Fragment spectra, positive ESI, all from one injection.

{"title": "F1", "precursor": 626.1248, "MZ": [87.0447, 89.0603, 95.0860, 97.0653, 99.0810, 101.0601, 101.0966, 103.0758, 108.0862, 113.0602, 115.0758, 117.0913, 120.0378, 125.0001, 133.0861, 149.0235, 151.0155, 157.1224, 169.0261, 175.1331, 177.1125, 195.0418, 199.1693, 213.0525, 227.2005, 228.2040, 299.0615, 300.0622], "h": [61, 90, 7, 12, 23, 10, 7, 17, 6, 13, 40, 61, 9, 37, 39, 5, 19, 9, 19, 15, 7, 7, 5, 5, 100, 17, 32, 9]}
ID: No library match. Formula: undetermined. By mass alone: 117.0913 C6H13O2+, 115.0758 C6H11O2+, 113.0602 C6H9O2+, 103.0758 C5H11O2+, 101.0966 C6H13O+, 101.0601 C5H9O2+, 99.0810 C6H11O+, 97.0653 C6H9O+, 95.0860 C7H11+, 89.0603 C4H9O2+, 87.0447 C4H7O2+. Commonly read as 89.0603 (polyethylene glycol unit), though other structures fit. Observed at 35.8 min.

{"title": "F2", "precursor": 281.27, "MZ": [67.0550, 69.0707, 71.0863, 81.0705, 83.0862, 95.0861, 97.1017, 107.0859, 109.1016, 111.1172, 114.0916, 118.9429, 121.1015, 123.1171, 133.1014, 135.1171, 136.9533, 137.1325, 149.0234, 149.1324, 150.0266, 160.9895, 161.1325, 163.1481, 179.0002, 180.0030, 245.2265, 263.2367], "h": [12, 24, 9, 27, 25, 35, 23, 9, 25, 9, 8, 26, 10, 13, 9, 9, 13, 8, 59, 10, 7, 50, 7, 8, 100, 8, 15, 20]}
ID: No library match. Formula: undetermined. By mass alone: 81.0705 C6H9+, 71.0863 C5H11+, 69.0707 C5H9+, 67.0550 C5H7+. Observed at 36.0 min.

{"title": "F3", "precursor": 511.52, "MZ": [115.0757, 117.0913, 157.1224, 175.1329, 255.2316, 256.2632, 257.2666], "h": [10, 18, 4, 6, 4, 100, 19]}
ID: The ion at 256.2632 would be the monomer if this is a proton-bound dimer. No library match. Formula: undetermined. By mass alone: 117.0913 C6H13O2+, 115.0757 C6H11O2+. Observed at 36.0 min.

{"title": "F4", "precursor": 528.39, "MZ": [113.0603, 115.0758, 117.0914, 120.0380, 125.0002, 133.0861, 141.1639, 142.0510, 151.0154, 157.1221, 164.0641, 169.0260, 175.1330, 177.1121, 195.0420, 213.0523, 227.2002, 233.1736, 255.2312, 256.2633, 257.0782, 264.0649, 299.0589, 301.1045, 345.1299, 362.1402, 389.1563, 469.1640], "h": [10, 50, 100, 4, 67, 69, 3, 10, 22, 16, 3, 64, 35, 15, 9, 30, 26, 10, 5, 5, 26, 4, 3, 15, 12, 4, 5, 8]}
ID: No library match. Formula: undetermined. By mass alone: 142.0510 C6H8NO3+, 117.0914 C6H13O2+, 115.0758 C6H11O2+, 113.0603 C6H9O2+. Observed at 35.9 min.

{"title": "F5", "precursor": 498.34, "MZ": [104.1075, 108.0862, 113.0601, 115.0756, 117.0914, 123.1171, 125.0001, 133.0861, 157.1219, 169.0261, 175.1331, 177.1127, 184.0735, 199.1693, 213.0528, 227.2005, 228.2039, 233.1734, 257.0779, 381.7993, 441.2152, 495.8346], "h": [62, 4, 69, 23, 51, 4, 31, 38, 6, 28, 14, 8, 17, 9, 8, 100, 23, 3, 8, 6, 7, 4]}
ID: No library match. Formula: undetermined. By mass alone: 117.0914 C6H13O2+, 115.0756 C6H11O2+, 113.0601 C6H9O2+, 104.1075 C5H14NO+. Commonly read as 104.1075 (choline), though other structures fit. Observed at 35.8 min.

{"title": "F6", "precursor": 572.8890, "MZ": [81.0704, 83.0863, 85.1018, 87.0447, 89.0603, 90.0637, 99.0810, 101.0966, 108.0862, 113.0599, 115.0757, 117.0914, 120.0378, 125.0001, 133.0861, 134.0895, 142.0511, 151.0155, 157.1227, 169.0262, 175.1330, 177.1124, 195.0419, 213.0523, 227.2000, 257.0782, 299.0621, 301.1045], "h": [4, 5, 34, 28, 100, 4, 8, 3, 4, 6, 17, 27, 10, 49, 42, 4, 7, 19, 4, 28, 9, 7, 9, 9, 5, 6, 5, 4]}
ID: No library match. Formula: undetermined. By mass alone: 142.0511 C6H8NO3+, 117.0914 C6H13O2+, 115.0757 C6H11O2+, 113.0599 C6H9O2+, 99.0810 C6H11O+, 89.0603 C4H9O2+, 87.0447 C4H7O2+, 85.1018 C6H13+, 83.0863 C6H11+. Commonly read as 89.0603 (polyethylene glycol unit), though other structures fit. Observed at 35.8 min.

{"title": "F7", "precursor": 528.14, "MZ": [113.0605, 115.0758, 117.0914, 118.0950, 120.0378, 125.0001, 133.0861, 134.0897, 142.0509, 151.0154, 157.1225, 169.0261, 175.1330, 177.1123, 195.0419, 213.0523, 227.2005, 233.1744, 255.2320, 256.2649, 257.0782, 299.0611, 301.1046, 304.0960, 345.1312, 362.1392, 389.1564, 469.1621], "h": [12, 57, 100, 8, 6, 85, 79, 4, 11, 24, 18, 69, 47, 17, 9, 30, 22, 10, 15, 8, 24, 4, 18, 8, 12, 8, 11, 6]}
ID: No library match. Formula: undetermined. By mass alone: 142.0509 C6H8NO3+, 117.0914 C6H13O2+, 115.0758 C6H11O2+, 113.0605 C6H9O2+. Observed at 35.9 min.

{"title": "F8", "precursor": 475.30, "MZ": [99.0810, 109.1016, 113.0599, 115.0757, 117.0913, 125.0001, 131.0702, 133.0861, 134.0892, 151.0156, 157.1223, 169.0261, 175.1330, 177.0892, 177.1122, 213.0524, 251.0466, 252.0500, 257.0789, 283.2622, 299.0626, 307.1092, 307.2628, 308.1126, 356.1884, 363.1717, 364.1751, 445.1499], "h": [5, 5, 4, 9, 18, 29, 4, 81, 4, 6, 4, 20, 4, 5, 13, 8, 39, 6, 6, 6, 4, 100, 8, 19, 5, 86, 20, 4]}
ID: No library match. Formula: undetermined. By mass alone: 117.0913 C6H13O2+, 115.0757 C6H11O2+. Observed at 35.8 min.

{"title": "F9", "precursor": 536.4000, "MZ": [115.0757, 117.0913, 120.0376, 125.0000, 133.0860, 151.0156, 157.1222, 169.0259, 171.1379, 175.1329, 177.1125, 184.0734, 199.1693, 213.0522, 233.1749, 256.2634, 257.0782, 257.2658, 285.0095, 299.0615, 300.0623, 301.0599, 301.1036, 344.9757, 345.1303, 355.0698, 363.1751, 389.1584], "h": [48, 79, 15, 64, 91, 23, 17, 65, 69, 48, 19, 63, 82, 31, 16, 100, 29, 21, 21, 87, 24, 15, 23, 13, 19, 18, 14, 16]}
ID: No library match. Formula: undetermined. By mass alone: 117.0913 C6H13O2+, 115.0757 C6H11O2+. Observed at 35.9 min.

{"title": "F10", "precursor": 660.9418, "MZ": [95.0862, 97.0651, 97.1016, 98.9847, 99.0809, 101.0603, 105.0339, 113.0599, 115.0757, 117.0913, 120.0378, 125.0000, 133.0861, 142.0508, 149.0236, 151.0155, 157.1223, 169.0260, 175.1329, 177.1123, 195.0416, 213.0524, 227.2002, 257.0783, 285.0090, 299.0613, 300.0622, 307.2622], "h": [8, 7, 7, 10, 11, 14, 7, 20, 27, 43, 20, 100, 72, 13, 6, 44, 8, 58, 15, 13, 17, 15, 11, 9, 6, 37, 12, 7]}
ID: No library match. Formula: undetermined. By mass alone: 142.0508 C6H8NO3+, 117.0913 C6H13O2+, 115.0757 C6H11O2+, 113.0599 C6H9O2+, 101.0603 C5H9O2+, 99.0809 C6H11O+, 97.1016 C7H13+, 97.0651 C6H9O+, 95.0862 C7H11+. Observed at 35.9 min.

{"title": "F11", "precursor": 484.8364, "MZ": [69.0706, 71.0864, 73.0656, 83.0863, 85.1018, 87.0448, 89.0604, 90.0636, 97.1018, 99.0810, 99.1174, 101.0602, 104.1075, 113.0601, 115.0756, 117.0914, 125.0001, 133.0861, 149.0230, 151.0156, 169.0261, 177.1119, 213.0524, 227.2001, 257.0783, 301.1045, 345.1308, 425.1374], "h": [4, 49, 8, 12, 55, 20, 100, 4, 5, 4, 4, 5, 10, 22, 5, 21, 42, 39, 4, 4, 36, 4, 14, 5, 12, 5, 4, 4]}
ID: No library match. Formula: undetermined. By mass alone: 117.0914 C6H13O2+, 115.0756 C6H11O2+, 113.0601 C6H9O2+, 104.1075 C5H14NO+, 97.1018 C7H13+, 89.0604 C4H9O2+, 87.0448 C4H7O2+, 85.1018 C6H13+, 83.0863 C6H11+, 73.0656 C4H9O+, 71.0864 C5H11+. Commonly read as 89.0604 (polyethylene glycol unit), though other structures fit. Observed at 35.9 min.

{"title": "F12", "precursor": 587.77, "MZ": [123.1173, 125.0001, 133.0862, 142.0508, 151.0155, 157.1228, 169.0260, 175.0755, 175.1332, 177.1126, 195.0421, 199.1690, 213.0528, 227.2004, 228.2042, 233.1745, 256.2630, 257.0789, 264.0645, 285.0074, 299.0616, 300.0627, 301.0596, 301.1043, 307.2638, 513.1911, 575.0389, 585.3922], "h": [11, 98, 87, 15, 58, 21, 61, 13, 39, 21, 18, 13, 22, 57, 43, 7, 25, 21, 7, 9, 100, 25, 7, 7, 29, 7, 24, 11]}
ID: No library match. Formula: undetermined. By mass alone: 157.1228 C9H17O2+, 142.0508 C6H8NO3+, 123.1173 C9H15+. Observed at 35.8 min.

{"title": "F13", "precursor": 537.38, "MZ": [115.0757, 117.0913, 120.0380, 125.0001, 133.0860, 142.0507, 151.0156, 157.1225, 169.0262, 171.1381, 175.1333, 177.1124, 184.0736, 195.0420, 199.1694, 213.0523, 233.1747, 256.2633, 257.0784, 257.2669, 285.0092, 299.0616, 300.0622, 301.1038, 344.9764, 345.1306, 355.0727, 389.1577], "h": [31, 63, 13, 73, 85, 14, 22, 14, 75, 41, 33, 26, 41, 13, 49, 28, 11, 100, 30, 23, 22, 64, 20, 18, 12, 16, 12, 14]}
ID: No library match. Formula: undetermined. By mass alone: 142.0507 C6H8NO3+, 117.0913 C6H13O2+, 115.0757 C6H11O2+. Observed at 36.0 min.

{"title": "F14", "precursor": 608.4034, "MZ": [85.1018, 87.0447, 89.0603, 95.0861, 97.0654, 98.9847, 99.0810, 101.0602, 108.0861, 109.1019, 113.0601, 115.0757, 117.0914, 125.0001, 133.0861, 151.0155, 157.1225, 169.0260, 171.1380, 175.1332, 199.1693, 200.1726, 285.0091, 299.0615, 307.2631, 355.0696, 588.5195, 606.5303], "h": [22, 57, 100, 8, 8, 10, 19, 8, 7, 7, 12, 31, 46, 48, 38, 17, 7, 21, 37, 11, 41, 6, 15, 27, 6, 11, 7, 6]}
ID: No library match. Formula: undetermined. By mass alone: 117.0914 C6H13O2+, 115.0757 C6H11O2+, 113.0601 C6H9O2+, 109.1019 C8H13+, 101.0602 C5H9O2+, 99.0810 C6H11O+, 97.0654 C6H9O+, 95.0861 C7H11+, 89.0603 C4H9O2+, 87.0447 C4H7O2+, 85.1018 C6H13+. Commonly read as 89.0603 (polyethylene glycol unit), though other structures fit. Observed at 35.8 min.

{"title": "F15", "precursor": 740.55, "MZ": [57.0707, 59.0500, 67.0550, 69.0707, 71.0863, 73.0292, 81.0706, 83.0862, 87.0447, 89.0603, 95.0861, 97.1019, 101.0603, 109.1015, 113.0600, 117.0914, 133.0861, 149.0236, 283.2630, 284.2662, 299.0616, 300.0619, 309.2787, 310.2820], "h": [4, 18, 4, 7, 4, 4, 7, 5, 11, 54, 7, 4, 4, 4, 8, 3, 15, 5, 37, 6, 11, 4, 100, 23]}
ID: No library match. Formula: undetermined. By mass alone: 113.0600 C6H9O2+, 95.0861 C7H11+, 89.0603 C4H9O2+, 87.0447 C4H7O2+, 83.0862 C6H11+, 81.0706 C6H9+, 69.0707 C5H9+, 59.0500 C3H7O+. Commonly read as 89.0603 (polyethylene glycol unit), though other structures fit. Observed at 35.9 min.

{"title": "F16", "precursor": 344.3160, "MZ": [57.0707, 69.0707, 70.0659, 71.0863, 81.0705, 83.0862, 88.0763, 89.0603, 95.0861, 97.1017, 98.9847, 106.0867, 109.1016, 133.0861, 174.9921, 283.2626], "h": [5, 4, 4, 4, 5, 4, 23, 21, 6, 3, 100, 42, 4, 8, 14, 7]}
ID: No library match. Formula: undetermined. By mass alone: 106.0867 C4H12NO2+, 95.0861 C7H11+, 89.0603 C4H9O2+, 88.0763 C4H10NO+. Commonly read as 89.0603 (polyethylene glycol unit), though other structures fit. Observed at 36.0 min.

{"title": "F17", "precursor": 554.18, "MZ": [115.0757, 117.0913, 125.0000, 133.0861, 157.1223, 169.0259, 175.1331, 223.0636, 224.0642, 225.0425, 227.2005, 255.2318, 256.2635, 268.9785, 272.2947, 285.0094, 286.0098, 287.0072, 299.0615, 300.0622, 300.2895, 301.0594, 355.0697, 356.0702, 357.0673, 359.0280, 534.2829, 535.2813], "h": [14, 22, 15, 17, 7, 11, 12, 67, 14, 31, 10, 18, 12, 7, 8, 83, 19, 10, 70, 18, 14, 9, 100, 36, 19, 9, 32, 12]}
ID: Likely siloxane background ion. (p = 0.95). Observed at 36.0 min.

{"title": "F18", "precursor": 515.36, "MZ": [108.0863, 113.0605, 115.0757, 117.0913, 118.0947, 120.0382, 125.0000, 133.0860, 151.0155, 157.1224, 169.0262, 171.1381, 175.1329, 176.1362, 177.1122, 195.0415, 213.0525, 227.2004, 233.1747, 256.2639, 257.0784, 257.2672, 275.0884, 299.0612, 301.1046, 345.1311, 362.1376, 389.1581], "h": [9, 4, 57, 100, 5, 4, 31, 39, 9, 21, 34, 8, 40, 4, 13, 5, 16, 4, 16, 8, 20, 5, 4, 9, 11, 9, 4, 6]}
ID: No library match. Formula: undetermined. By mass alone: 117.0913 C6H13O2+, 115.0757 C6H11O2+. Observed at 35.9 min.

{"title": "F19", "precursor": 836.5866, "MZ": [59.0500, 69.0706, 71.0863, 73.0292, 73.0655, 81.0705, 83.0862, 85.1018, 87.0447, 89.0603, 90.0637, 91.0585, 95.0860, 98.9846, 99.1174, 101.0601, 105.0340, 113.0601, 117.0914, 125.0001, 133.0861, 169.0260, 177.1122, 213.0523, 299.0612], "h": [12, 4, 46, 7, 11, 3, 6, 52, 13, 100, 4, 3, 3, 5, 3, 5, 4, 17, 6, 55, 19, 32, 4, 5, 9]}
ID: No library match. Formula: undetermined. By mass alone: 117.0914 C6H13O2+, 113.0601 C6H9O2+, 89.0603 C4H9O2+, 87.0447 C4H7O2+, 85.1018 C6H13+, 83.0862 C6H11+, 73.0655 C4H9O+, 73.0292 C3H5O2+, 71.0863 C5H11+, 59.0500 C3H7O+. Commonly read as 89.0603 (polyethylene glycol unit), though other structures fit. Observed at 36.0 min.

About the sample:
Species: Theonella swinhoei
Instrument: Q Exactive
Preparation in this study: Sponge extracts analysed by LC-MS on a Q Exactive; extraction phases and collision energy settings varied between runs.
Dataset: Theonella swinhoei (white chemotype)
Accession: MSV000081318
